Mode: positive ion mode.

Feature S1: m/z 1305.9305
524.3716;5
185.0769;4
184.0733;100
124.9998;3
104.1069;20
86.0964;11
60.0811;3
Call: Small ions: 104.1069 C5H14NO+, 86.0964 C5H12N+. Often a marker: 104.1069 (choline); isomers are possible. No formula scored well. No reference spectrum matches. RT 5.4 min.

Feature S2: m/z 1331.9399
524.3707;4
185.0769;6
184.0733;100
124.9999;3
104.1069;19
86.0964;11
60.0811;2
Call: Small ions: 104.1069 C5H14NO+, 86.0964 C5H12N+. Often a marker: 104.1069 (choline); isomers are possible. No formula scored well. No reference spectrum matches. RT 5.4 min.

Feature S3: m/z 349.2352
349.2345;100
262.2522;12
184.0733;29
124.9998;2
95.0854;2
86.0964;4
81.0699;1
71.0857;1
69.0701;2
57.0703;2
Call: Small ions: 95.0854 C7H11+, 86.0964 C5H12N+, 81.0699 C6H9+, 69.0701 C5H9+, 57.0703 C4H9+. No formula scored well. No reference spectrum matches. RT 5.4 min.

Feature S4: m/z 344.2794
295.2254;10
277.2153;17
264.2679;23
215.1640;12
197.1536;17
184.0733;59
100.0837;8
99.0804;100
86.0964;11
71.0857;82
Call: Small ions: 86.0964 C5H12N+, 71.0857 C5H11+. No formula scored well. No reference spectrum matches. RT 5.4 min.

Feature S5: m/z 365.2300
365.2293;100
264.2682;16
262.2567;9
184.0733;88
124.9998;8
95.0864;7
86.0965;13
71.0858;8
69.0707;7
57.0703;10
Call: Small ions: 95.0864 C7H11+, 86.0965 C5H12N+, 71.0858 C5H11+, 69.0707 C5H9+, 57.0703 C4H9+. No formula scored well. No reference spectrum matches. RT 5.4 min.

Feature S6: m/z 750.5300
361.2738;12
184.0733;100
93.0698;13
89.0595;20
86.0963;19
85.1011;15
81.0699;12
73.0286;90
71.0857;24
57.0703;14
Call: Small ions: 93.0698 C7H9+, 89.0595 C4H9O2+, 86.0963 C5H12N+, 85.1011 C6H13+, 81.0699 C6H9+, 73.0286 C3H5O2+, 71.0857 C5H11+, 57.0703 C4H9+. Often a marker: 89.0595 (polyethylene glycol unit); isomers are possible. Ranked ion formulas (unconfirmed): C46H72NO7+, score 0.10. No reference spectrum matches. RT 5.4 min.

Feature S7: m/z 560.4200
525.3785;30 C30H53O7+
501.2943;28
259.1543;27 C13H23O5+
241.1432;60 C13H21O4+
184.0734;27 C9H12O4+•
147.0473;63
145.0678;25
121.1015;23 C9H13+
104.1069;100
95.0158;41
Call: Best ion formula, uncertain: C30H58NO8+. This scan alone may not settle the call. Confidence 0.67. RT 5.4 min.

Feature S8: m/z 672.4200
672.4202;3 C33H64NNaO9P+ precursor
614.3514;4
613.3469;8 C30H55NaO9P+
490.3582;7
489.3550;17
184.0733;100
146.9818;15 C2H5NaO4P+
124.9998;4
109.1012;4
86.0964;25 C5H12N+
Call: Best ion formula, uncertain: C33H64NNaO9P+. Likely class: Glycerophospholipids. Confidence 0.63. RT 5.4 min.

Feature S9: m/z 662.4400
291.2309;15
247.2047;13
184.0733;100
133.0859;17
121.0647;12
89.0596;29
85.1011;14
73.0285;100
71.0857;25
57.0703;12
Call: Small ions: 89.0596 C4H9O2+, 85.1011 C6H13+, 73.0285 C3H5O2+, 71.0857 C5H11+, 57.0703 C4H9+. Often a marker: 89.0596 (polyethylene glycol unit); isomers are possible. No formula scored well. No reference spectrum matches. RT 5.5 min.

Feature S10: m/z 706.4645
186.0777;11
185.0768;21
184.0733;100 C5H15NO4P+
124.9998;5 C2H6O4P+
86.0963;11 C5H12N+
73.0286;2
60.0811;3
Call: Composition C36H69NO10P+; not identified further. Likely class: Glycerophospholipids. Confidence 0.98. RT 5.5 min.

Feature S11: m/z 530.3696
359.2055;44 C18H31O7+
291.2358;26
165.0908;45 C10H13O2+
133.0859;52
121.0648;57 C8H9O+
104.1068;38
89.0596;74
85.1011;28 C6H13+
73.0285;100 C3H5O2+
71.0857;39 C5H11+
Call: Best ion formula, uncertain: C28H52NO8+. This scan alone may not settle the call. Confidence 0.89. RT 5.5 min.

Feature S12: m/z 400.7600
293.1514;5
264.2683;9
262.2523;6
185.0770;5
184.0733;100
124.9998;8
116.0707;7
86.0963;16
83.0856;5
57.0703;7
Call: Small ions: 116.0707 C5H10NO2+, 86.0963 C5H12N+, 57.0703 C4H9+. No formula scored well. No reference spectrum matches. RT 5.5 min.

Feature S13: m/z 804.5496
745.4759;3
622.4879;5
621.4843;10
184.0733;100
146.9817;39 C2H5NaO4P+
124.9998;5
95.0854;4
86.0964;35 C5H12N+
81.0699;3
57.0703;3
Call: Best ion formula, uncertain: C44H80NNaO8P+. Confidence 0.88. RT 5.5 min.

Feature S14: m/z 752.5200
695.4622;7 C37H69NaO8P+
571.4687;13
569.4515;10
549.4877;5
184.0733;66
146.9817;100 C2H5NaO4P+
95.0854;9 C7H11+
86.0964;48 C5H12N+
81.0699;10 C6H9+
57.0702;6 C4H9+
Call: Likely formula C40H76NO8P ([M+Na]+, ion C40H76NNaO8P+). Confidence 0.88. RT 5.6 min.

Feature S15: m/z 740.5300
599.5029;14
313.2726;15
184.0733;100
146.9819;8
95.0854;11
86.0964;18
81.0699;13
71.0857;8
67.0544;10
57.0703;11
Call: Small ions: 95.0854 C7H11+, 86.0964 C5H12N+, 81.0699 C6H9+, 71.0857 C5H11+, 67.0544 C5H7+, 57.0703 C4H9+. Ranked ion formulas (unconfirmed): C39H75NNaO10+, score 0.10. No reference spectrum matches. RT 5.6 min.

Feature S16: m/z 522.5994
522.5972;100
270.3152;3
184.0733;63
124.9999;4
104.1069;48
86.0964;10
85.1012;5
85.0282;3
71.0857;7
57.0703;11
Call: Small ions: 104.1069 C5H14NO+, 86.0964 C5H12N+, 85.1012 C6H13+, 71.0857 C5H11+, 57.0703 C4H9+. Often a marker: 104.1069 (choline); isomers are possible. No formula scored well. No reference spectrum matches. RT 5.6 min.

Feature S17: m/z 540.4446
177.1122;19
133.0859;59
101.0598;35 C5H9O2+
97.1011;22 C7H13+
89.0596;100
85.1012;20 C6H13+
81.0699;20 C6H9+
71.0857;29 C5H11+
69.0701;20 C5H9+
57.0703;35 C4H9+
Call: Best ion formula, uncertain: C28H62NO8+. This scan alone may not settle the call. Confidence 0.72. RT 5.6 min.
Candidates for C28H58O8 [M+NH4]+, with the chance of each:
- CCCCCCCCCCCCCCOCCOCCOCCOCCOCCOCCOCCO (0.31)
- something else (0.69)

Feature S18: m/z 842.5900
284.2652;4
283.2620;15 C18H35O2+
185.0768;7
184.0733;100 C5H15NO4P+
184.0504;3
146.9821;4
125.0001;5 C2H6O4P+
89.0604;3
86.0964;13 C5H12N+
60.0816;2
Call: Tentatively the lipid PC 38:4;O2 (C46H84NO10P, [M+H]+). Confidence 0.66. RT 5.6 min.

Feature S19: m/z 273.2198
273.2205;100 C19H29O+ precursor
201.1638;9 C15H21+
189.1643;2 C14H21+
163.1115;3 C11H15O+
149.0961;5 C10H13O+
135.0806;5 C9H11O+
111.0804;7 C7H11O+
97.0648;10 C6H9O+
95.0853;3 C7H11+
69.0701;2 C5H9+
Call: Likely formula C19H28O ([M+H]+, ion C19H29O+). Confidence 0.90. RT 5.6 min.

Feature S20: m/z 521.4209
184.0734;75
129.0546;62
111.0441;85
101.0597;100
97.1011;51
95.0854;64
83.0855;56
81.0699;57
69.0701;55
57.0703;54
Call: Small ions: 97.1011 C7H13+, 95.0854 C7H11+, 83.0855 C6H11+, 81.0699 C6H9+, 69.0701 C5H9+, 57.0703 C4H9+. No formula scored well. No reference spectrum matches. RT 5.7 min.

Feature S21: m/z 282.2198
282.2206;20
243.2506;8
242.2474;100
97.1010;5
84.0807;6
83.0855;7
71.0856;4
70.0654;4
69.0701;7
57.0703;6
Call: Small ions: 97.1010 C7H13+, 84.0807 C5H10N+, 83.0855 C6H11+, 69.0701 C5H9+, 57.0703 C4H9+. No formula scored well. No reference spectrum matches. RT 5.7 min.

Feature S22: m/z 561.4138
561.4122;100 C32H58NaO6+ precursor
339.2501;96 C18H36NaO4+
281.1710;10 C14H26NaO4+
247.1697;8 C16H23O2+
184.0746;2
104.1077;3
97.1018;2
95.0860;5 C7H11+
81.0704;2
Call: Best ion formula, uncertain: C32H58NaO6+. Confidence 0.75. RT 5.7 min.

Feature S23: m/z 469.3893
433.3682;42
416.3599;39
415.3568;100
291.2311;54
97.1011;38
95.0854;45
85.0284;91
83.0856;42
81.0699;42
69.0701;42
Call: Mass differences fit 2 H2O to 433.3682, 3 H2O to 415.3568. Ranked ion formulas (unconfirmed): C28H53O5+, score 0.60. Top candidate: [M+H]+ of C28H52O5. Under C28H53O5+: main product ions: 433.3682 C28H49O3+, 415.3568 C28H47O2+, 97.1011 C7H13+, 95.0854 C7H11+, 85.0284 C4H5O2+, 83.0856 C6H11+, 81.0699 C6H9+, 69.0701 C5H9+. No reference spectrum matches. RT 5.7 min.

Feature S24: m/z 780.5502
721.4764;5 C41H70O8P+
598.4883;6
597.4847;13
184.0733;100 C5H15NO4P+
146.9818;60
124.9998;4
95.0854;6 C7H11+
86.0964;35 C5H12N+
81.0699;6 C6H9+
67.0545;4
Call: Tentatively the lipid PC 36:5 (C44H78NO8P, [M+H]+). Confidence 0.68. RT 5.7 min.

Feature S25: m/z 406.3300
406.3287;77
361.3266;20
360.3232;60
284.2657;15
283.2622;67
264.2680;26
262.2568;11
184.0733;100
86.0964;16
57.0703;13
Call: Mass differences fit CH2O2 to 360.3232. Small ions: 86.0964 C5H12N+, 57.0703 C4H9+. No formula scored well. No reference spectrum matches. RT 5.7 min.

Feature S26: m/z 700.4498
642.3820;3
641.3776;6 C32H59NaO9P+
518.3893;5
517.3861;12
185.0767;2
184.0733;100
146.9817;14 C2H5NaO4P+
124.9999;4
109.1011;3
86.0964;23 C5H12N+
Call: Best ion formula, uncertain: C35H68NNaO9P+. Confidence 0.62. RT 5.7 min.

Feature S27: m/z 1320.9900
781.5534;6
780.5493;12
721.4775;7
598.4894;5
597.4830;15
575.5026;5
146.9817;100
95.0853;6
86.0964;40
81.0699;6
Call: Small ions: 95.0853 C7H11+, 86.0964 C5H12N+, 81.0699 C6H9+. No formula scored well. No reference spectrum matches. RT 5.7 min.

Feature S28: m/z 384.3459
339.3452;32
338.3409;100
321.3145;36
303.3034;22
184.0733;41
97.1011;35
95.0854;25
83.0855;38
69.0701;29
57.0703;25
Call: Mass differences fit CH2O2 to 338.3409. Small ions: 97.1011 C7H13+, 95.0854 C7H11+, 83.0855 C6H11+, 69.0701 C5H9+, 57.0703 C4H9+. No formula scored well. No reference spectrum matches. RT 5.7 min.

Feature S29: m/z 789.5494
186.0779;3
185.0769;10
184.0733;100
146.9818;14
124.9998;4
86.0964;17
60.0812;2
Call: Tentatively the lipid PS 36:2 (C42H78NO10P, [M+H]+). The selected precursor is its M+1 isotope peak. Confidence 0.69. RT 5.7 min.

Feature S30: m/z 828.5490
646.4882;12
645.4844;25
184.0733;22
146.9818;100 C2H5NaO4P+
95.0854;7 C7H11+
91.0541;8 C7H7+
86.0964;72 C5H12N+
81.0699;7 C6H9+
67.0545;6 C5H7+
57.0703;7 C4H9+
Call: Likely formula C46H80NO8P ([M+Na]+, ion C46H80NNaO8P+). Confidence 0.84. RT 5.8 min.

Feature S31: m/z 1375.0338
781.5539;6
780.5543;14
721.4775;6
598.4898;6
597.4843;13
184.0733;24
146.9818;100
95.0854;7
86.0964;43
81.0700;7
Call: Small ions: 95.0854 C7H11+, 86.0964 C5H12N+, 81.0700 C6H9+. No formula scored well. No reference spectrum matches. RT 5.8 min.

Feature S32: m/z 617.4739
617.4742;100 C36H66NaO6+ precursor
579.7698;2
460.5116;2
339.2495;13 C18H36NaO4+
264.2726;3
247.2079;2
133.0868;3
89.0601;3
73.0292;13 C3H5O2+
71.0862;3 C5H11+
Call: Best ion formula, uncertain: C36H66NaO6+. This scan alone may not settle the call. Confidence 0.70. RT 5.8 min.

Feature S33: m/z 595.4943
139.1136;42
121.1011;53 C9H13+
109.1011;41 C8H13+
97.1011;60 C7H13+
95.0854;71 C7H11+
93.0699;32 C7H9+
83.0856;44 C6H11+
81.0700;100 C6H9+
69.0701;58 C5H9+
67.0545;47 C5H7+
Call: Likely formula C36H66O6 ([M+H]+, ion C36H67O6+). This scan alone may not settle the call. Confidence 0.75. RT 5.8 min.

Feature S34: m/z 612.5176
279.2313;48 C18H31O2+
139.1120;59 C9H15O+
121.1012;70 C9H13+
109.1011;64 C8H13+
97.1012;76 C7H13+
95.0855;93 C7H11+
89.0597;46
81.0699;100 C6H9+
69.0700;79 C5H9+
67.0545;78 C5H7+
Call: Best ion formula, uncertain: C36H70NO6+. Confidence 0.82. RT 5.8 min.

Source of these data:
Organism: Homo sapiens
MS platform: Q Exactive
Preparation in this study: C18 reversed-phase UHPLC on a Thermo Q Exactive, positive polarity LC-MS/MS acquisition.
Material: blood plasma
Method: C18 RP-UHPLC, positive mode, Q Exactive
Dataset: ONR HumanStudy
